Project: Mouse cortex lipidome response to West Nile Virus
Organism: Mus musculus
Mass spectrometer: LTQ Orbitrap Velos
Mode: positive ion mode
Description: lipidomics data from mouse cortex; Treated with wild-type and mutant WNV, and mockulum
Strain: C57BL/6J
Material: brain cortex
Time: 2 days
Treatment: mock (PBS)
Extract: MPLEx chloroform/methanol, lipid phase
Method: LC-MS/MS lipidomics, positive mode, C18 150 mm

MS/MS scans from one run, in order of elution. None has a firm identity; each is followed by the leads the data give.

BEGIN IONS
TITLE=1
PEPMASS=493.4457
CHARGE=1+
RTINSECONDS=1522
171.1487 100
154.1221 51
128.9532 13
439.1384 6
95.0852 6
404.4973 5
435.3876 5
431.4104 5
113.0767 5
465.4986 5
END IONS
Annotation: Formula candidates: C29H57N4O2+ (score 0.36, explains 59%). Low-mass fragments fit 171.1487 C9H19N2O+, 154.1221 C9H16NO+, 95.0852 C7H11+.

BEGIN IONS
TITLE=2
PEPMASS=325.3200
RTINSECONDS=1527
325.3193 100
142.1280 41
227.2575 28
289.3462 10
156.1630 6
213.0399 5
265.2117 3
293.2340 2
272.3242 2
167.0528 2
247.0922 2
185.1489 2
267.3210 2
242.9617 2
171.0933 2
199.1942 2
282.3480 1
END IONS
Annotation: Composition C20H41N2O+; not identified further. This scan alone may not settle the call.

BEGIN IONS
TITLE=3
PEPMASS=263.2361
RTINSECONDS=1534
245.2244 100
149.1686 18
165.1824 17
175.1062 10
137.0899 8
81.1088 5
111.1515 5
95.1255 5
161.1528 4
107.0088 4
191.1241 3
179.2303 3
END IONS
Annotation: Composition C18H31O+; not identified further. This scan alone may not settle the call.

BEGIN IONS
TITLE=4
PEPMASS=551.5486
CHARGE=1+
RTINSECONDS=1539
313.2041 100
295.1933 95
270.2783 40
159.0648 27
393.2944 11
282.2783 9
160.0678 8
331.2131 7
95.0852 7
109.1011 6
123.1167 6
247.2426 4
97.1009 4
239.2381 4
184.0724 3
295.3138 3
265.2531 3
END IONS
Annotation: Low-mass fragments fit 159.0648 C7H11O4+, 123.1167 C9H15+, 109.1011 C8H13+, 95.0852 C7H11+.

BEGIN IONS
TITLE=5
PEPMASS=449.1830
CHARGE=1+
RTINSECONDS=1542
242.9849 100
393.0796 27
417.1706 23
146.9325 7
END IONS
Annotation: Formula candidates: C21H29N4O5S+ (score 0.09, explains 58%).

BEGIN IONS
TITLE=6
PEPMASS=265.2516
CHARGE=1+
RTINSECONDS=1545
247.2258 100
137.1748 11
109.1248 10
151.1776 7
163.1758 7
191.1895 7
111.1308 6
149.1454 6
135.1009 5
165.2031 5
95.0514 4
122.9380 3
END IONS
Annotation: Composition C18H33O+; not identified further. This scan alone may not settle the call. Some main peaks are unassigned, so the spectrum may be mixed.

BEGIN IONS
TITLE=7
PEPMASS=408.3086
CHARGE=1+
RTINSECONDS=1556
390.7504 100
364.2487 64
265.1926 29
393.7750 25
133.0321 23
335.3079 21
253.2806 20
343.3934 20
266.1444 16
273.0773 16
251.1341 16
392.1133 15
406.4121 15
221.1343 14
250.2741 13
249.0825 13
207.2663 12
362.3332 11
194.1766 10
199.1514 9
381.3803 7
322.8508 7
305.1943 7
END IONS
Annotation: Tentative composition C24H42NO4+. This scan alone may not settle the call.

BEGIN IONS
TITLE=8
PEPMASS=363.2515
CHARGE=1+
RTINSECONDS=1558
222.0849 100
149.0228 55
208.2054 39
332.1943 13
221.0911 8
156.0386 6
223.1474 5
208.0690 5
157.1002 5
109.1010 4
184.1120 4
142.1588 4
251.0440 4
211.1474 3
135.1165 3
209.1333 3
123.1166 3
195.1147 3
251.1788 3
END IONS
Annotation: Composition C22H35O4+; not identified further. This scan alone may not settle the call.
